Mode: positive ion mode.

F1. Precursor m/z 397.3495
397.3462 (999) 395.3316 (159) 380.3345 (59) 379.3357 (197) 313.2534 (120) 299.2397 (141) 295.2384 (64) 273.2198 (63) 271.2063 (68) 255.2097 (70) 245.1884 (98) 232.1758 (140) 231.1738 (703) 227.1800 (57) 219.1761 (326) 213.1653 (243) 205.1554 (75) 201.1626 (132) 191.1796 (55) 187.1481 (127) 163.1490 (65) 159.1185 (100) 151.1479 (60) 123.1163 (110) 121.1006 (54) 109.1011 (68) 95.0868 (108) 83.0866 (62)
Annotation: Precursor loses H2O to 379.3357. Fragments with one fitting formula: 151.1479 C11H19+, 109.1011 C8H13+. Retention time: 589 s.

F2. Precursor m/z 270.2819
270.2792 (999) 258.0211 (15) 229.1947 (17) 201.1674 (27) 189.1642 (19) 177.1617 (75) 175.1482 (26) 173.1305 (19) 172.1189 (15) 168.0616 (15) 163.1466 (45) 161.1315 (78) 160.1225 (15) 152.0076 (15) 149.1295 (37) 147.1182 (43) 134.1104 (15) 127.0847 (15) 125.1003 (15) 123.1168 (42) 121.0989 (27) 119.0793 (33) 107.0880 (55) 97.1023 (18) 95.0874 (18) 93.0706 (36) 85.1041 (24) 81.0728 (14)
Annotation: No annotation. Retention time: 592 s.

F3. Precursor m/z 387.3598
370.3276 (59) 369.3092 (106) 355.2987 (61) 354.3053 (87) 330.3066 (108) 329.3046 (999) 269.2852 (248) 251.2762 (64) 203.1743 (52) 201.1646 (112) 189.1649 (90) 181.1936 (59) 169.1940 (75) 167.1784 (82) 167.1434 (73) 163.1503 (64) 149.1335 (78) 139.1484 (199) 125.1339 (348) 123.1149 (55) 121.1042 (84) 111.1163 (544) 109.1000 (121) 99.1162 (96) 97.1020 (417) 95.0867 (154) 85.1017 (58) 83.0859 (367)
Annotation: Fragments with one fitting formula: 167.1434 C11H19O+, 139.1484 C10H19+, 111.1163 C8H15+, 99.1162 C7H15+, 85.1017 C6H13+, 83.0859 C6H11+. Retention time: 593 s.

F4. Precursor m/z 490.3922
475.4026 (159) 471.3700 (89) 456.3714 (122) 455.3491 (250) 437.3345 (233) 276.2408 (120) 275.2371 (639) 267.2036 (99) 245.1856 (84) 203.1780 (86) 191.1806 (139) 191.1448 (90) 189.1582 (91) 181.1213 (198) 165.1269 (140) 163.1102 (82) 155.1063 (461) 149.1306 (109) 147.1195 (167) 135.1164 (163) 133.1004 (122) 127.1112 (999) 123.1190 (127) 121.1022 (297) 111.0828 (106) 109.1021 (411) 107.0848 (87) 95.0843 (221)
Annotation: Likely formula C30H48O4 ([M+NH4]+, ion C30H52NO4+). A better scan would help confirm this. Retention time: 594 s.
Peaks:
- 275.2371 C19H31O+
- 181.1213 C11H17O2+
- 165.1269 C11H17O+
- 155.1063 C9H15O2+
- 133.1004 C10H13+
- 127.1112 C8H15O+
- 109.1021 C8H13+
- 107.0848 C8H11+

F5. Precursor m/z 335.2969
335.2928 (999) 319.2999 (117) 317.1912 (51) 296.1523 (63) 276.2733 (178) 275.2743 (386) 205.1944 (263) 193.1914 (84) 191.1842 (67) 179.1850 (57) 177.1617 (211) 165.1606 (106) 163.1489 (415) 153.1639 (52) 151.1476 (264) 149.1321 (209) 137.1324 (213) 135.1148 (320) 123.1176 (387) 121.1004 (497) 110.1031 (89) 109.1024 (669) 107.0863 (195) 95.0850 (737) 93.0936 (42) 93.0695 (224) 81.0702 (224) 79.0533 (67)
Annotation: Best ion formula, uncertain: C22H39O2+. The call may need more than this one scan. Retention time: 597 s.
Peaks:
- 335.2928 C22H39O2+ (precursor)
- 275.2743 C20H35+ loss of C2H4O2
- 205.1944 C15H25+
- 153.1639 C11H21+
- 151.1476 C11H19+
- 137.1324 C10H17+
- 107.0863 C8H11+
- 95.0850 C7H11+
- 93.0695 C7H9+
- 81.0702 C6H9+
- 79.0533 C6H7+

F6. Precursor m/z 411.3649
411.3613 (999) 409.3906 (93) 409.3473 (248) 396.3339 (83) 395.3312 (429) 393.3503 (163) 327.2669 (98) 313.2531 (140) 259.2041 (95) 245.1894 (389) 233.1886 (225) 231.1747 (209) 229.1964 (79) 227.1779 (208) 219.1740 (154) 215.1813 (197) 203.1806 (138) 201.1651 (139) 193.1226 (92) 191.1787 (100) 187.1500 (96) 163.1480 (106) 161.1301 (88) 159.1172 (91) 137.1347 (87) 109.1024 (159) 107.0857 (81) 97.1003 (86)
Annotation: Ion formula C29H47O+; adduct and structure open. Retention time: 609 s.

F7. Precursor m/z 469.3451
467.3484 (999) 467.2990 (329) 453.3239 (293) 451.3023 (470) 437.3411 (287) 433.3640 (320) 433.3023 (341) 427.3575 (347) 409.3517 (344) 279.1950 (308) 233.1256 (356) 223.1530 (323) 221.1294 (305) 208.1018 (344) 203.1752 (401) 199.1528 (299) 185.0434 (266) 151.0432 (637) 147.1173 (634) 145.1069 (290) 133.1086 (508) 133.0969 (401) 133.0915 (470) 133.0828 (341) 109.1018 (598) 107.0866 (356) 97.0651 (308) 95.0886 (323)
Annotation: Precursor loses HCl to 433.3640. Fragments with one fitting formula: 133.0969 C5H13N2O2+, 109.1018 C8H13+, 97.0651 C6H9O+. Retention time: 629 s.

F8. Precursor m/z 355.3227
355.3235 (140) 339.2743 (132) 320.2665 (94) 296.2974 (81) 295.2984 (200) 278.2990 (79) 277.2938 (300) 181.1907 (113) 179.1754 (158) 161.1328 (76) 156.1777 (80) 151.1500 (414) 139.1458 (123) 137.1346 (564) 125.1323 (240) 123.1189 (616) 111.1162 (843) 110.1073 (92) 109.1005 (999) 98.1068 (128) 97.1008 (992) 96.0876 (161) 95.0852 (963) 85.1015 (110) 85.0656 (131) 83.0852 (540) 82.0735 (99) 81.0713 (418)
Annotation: Precursor loses C2H4O2 to 295.2984. Candidate ion formulas, none certain: C22H43O3+ (score 0.71, explains 50%). If C22H43O3+: main product ions: 295.2984 C20H39O+, 161.1328 C12H17+, 125.1323 C9H17+, 111.1162 C8H15+, 109.1005 C8H13+, 97.1008 C7H13+, 95.0852 C7H11+, 85.1015 C6H13+, 85.0656 C5H9O+, 83.0852 C6H11+. Retention time: 632 s.

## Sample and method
Sample origin: Euphorbia hyssopifolia
Instrument: Maxis II q-TOF
Preparation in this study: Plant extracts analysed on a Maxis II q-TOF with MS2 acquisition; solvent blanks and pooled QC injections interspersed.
Material: stem
Project: Various plant parts
Accession: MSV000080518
